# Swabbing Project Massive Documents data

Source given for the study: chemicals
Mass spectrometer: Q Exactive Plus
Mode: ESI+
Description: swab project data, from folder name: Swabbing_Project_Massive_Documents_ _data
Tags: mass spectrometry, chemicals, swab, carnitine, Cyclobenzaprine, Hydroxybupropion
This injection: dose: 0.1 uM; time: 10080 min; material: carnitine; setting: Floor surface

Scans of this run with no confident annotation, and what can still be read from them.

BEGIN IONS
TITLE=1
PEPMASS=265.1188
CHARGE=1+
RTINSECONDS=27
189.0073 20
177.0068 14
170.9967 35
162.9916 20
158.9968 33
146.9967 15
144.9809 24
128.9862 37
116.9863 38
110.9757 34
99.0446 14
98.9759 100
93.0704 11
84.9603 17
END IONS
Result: Ion formula C13H17N2O4+; adduct and structure open. A better scan would help confirm this. Some main peaks are unassigned, so the spectrum may be mixed.

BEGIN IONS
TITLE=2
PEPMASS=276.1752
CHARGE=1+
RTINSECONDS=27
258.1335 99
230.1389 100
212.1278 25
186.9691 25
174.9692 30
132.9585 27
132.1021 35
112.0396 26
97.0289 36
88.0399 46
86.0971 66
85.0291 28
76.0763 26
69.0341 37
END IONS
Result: Likely inorganic or metal-containing ion. A better scan would help confirm this. Estimated probability 0.78.

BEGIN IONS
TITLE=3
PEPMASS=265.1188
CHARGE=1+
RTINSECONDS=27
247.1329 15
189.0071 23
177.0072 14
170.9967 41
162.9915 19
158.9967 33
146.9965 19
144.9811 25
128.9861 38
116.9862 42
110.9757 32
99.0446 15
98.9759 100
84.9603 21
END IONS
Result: Ion formula C13H17N2O4+; adduct and structure open. A better scan would help confirm this. Some main peaks are unassigned, so the spectrum may be mixed.

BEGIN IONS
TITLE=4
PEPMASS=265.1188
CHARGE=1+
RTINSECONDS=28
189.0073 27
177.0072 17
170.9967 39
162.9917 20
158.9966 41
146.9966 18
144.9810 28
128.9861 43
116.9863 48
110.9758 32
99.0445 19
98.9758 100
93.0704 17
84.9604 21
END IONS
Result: Ion formula C13H17N2O4+; adduct and structure open. A better scan would help confirm this. Some main peaks are unassigned, so the spectrum may be mixed.

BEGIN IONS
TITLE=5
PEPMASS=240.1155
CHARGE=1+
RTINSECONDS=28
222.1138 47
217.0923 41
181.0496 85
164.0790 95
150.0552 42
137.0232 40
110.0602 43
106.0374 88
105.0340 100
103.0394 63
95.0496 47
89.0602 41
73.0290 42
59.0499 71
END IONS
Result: Likely metal adduct ion. A better scan would help confirm this. Estimated probability 0.69.

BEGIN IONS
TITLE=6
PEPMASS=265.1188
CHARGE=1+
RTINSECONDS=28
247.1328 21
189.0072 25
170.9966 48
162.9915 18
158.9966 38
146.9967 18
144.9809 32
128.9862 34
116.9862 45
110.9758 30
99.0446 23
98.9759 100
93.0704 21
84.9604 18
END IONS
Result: Ion formula C13H17N2O4+; adduct and structure open. A better scan would help confirm this. Some main peaks are unassigned, so the spectrum may be mixed.

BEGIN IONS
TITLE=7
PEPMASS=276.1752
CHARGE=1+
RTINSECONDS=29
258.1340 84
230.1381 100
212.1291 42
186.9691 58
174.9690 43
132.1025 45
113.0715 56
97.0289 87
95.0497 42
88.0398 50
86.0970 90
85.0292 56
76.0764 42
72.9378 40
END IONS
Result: Likely inorganic or metal-containing ion. A better scan would help confirm this. Estimated probability 0.78.

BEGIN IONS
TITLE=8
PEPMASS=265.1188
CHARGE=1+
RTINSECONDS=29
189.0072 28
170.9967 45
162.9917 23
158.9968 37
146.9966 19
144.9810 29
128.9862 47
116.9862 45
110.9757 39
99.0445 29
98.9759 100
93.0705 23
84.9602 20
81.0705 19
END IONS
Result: Ion formula C13H17N2O4+; adduct and structure open. A better scan would help confirm this. Some main peaks are unassigned, so the spectrum may be mixed.

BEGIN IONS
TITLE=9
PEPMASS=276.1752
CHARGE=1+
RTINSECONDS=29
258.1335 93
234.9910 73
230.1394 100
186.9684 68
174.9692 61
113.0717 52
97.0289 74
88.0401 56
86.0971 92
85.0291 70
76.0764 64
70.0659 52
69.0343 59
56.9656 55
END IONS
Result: Likely inorganic or metal-containing ion. A better scan would help confirm this. Estimated probability 0.78.

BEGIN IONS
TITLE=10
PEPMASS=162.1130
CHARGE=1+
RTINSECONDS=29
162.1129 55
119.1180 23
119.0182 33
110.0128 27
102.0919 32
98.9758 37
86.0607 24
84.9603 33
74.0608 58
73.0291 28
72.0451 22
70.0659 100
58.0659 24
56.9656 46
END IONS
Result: Ion formula C7H16NO3+; adduct and structure open. A better scan would help confirm this. Estimated probability 0.98.
Fragment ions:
  58.0659 C3H8N+
  70.0659 C4H8N+ (C3H8O3 lost)
  72.0451 C3H6NO+ (C4H10O2 lost)
  73.0291 C3H5O2+ (C4H11NO lost)
  74.0608 C3H8NO+ (C4H8O2 lost)
  86.0607 C4H8NO+ (C3H8O2 lost)
  102.0919 C5H12NO+ (C2H4O2 lost)
  162.1129 C7H16NO3+ (precursor)

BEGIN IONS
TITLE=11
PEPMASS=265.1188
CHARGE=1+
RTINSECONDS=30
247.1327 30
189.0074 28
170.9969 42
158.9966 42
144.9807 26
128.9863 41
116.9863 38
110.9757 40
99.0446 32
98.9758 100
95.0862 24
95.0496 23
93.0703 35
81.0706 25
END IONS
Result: Ion formula C13H17N2O4+; adduct and structure open. A better scan would help confirm this.

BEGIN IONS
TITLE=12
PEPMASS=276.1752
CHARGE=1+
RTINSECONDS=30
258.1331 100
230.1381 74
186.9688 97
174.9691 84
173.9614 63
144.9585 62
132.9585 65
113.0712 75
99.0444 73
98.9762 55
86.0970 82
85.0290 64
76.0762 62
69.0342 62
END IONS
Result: Likely inorganic or metal-containing ion. A better scan would help confirm this. Estimated probability 0.78.

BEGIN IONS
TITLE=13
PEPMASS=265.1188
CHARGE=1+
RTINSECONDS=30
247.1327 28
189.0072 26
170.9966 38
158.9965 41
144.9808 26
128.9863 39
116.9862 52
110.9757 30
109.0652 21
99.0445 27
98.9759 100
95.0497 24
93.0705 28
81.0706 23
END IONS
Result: Ion formula C13H17N2O4+; adduct and structure open. A better scan would help confirm this.

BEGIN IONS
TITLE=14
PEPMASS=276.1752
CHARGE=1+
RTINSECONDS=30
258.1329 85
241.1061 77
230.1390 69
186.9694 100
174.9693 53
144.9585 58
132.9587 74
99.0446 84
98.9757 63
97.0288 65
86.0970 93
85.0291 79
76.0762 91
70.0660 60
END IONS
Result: Likely inorganic or metal-containing ion. A better scan would help confirm this. Estimated probability 0.78.

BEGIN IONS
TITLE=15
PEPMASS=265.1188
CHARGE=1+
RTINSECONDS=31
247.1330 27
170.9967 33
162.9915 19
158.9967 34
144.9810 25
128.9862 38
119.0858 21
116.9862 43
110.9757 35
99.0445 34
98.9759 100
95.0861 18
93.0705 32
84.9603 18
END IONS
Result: Ion formula C13H17N2O4+; adduct and structure open. A better scan would help confirm this.

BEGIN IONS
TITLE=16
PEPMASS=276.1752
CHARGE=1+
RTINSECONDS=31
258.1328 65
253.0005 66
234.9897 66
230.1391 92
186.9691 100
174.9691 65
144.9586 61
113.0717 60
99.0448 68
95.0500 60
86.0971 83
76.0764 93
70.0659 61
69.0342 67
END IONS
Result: Likely inorganic or metal-containing ion. A better scan would help confirm this. Estimated probability 0.78.

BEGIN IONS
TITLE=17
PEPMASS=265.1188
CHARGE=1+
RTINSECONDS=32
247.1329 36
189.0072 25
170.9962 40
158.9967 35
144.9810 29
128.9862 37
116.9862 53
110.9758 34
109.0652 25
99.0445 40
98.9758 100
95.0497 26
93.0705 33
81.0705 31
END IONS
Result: Ion formula C13H17N2O4+; adduct and structure open. A better scan would help confirm this. Estimated probability 0.91.
Fragment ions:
  81.0705 C6H9+
  93.0705 C7H9+
  95.0497 C6H7O+
  99.0445 C5H7O2+
  109.0652 C7H9O+

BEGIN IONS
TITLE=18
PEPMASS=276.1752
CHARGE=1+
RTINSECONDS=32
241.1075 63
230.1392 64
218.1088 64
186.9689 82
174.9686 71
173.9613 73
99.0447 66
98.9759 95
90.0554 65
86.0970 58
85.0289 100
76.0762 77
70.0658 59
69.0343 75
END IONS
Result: Likely inorganic or metal-containing ion. A better scan would help confirm this. Estimated probability 0.78.

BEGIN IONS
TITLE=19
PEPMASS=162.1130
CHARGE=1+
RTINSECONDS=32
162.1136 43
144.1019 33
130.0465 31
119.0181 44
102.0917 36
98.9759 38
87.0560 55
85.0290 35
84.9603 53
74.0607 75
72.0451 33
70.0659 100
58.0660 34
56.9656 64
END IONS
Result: Best ion formula, uncertain: C7H16NO3+. Estimated probability 0.85.
Fragment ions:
  58.0660 C3H8N+
  70.0659 C4H8N+ (C3H8O3 lost)
  72.0451 C3H6NO+ (C4H10O2 lost)
  74.0607 C3H8NO+ (C4H8O2 lost)
  85.0290 C4H5O2+ (C3H11NO lost)
  102.0917 C5H12NO+ (C2H4O2 lost)
  144.1019 C7H14NO2+ (H2O lost)
  162.1136 C7H16NO3+ (precursor)

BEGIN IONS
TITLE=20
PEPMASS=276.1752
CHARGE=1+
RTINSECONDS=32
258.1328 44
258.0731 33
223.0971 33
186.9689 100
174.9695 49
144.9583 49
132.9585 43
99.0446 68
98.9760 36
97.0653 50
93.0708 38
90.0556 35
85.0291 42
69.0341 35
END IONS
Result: Likely inorganic or metal-containing ion. A better scan would help confirm this. Estimated probability 0.78.

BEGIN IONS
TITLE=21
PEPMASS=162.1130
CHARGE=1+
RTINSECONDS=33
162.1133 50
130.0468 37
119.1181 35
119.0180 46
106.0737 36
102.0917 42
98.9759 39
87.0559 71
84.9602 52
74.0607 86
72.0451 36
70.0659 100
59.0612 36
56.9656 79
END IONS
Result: Best ion formula, uncertain: C7H16NO3+.

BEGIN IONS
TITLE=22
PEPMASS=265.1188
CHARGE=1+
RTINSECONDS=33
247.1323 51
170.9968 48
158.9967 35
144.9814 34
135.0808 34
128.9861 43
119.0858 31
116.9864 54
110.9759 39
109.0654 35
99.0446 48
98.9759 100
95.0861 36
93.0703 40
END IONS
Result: Ion formula C13H17N2O4+; adduct and structure open. A better scan would help confirm this. Estimated probability 0.91.
Fragment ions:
  93.0703 C7H9+
  95.0861 C7H11+
  99.0446 C5H7O2+
  109.0654 C7H9O+
  119.0858 C9H11+
  135.0808 C9H11O+

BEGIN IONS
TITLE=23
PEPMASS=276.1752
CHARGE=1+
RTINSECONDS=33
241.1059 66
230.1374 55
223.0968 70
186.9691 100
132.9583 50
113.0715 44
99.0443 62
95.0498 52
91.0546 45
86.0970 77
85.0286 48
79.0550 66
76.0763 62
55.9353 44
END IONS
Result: Likely inorganic or metal-containing ion. A better scan would help confirm this. Estimated probability 0.78.

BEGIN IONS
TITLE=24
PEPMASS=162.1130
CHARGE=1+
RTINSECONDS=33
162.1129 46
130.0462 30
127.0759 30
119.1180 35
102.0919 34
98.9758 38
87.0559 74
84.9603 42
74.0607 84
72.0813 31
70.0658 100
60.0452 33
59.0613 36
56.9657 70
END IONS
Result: Best ion formula, uncertain: C7H16NO3+. Estimated probability 0.85.
Fragment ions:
  60.0452 C2H6NO+
  70.0658 C4H8N+ (C3H8O3 lost)
  72.0813 C4H10N+ (C3H6O3 lost)
  74.0607 C3H8NO+ (C4H8O2 lost)
  102.0919 C5H12NO+ (C2H4O2 lost)
  127.0759 C7H11O2+ (H2O + NH3 lost)
  162.1129 C7H16NO3+ (precursor)

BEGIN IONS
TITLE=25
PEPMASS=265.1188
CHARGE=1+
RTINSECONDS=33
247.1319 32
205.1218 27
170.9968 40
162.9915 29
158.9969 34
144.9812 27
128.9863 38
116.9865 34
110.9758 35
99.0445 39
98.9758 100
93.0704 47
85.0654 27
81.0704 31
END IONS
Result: Ion formula C13H17N2O4+; adduct and structure open. A better scan would help confirm this. Estimated probability 0.91.
Fragment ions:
  81.0704 C6H9+
  85.0654 C5H9O+
  93.0704 C7H9+
  99.0445 C5H7O2+

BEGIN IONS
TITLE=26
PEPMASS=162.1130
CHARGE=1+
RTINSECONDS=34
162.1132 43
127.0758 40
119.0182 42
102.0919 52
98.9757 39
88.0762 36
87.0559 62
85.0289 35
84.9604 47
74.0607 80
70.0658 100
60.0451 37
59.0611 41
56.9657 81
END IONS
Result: Best ion formula, uncertain: C7H16NO3+. Estimated probability 0.85.
Fragment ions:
  60.0451 C2H6NO+
  70.0658 C4H8N+ (C3H8O3 lost)
  74.0607 C3H8NO+ (C4H8O2 lost)
  85.0289 C4H5O2+ (C3H11NO lost)
  88.0762 C4H10NO+ (C3H6O2 lost)
  102.0919 C5H12NO+ (C2H4O2 lost)
  127.0758 C7H11O2+ (H2O + NH3 lost)
  162.1132 C7H16NO3+ (precursor)

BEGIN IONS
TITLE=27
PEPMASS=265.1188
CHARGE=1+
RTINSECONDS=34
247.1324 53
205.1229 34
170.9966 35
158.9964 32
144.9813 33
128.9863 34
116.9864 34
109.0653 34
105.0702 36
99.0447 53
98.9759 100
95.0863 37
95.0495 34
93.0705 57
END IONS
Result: Ion formula C13H17N2O4+; adduct and structure open. A better scan would help confirm this. Estimated probability 0.91.
Fragment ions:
  93.0705 C7H9+
  95.0495 C6H7O+
  95.0863 C7H11+
  99.0447 C5H7O2+
  105.0702 C8H9+
  109.0653 C7H9O+

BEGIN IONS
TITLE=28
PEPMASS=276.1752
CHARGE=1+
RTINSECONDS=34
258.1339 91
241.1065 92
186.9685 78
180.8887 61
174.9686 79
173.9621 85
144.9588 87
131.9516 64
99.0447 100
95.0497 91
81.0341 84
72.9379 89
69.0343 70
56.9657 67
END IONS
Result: Likely inorganic or metal-containing ion. A better scan would help confirm this. Estimated probability 0.78.

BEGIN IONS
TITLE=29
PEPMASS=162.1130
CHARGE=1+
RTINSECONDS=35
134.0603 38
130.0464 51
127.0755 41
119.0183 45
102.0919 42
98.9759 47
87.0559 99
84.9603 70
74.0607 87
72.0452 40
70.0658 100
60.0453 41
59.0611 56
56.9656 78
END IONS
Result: Best ion formula, uncertain: C7H16NO3+.
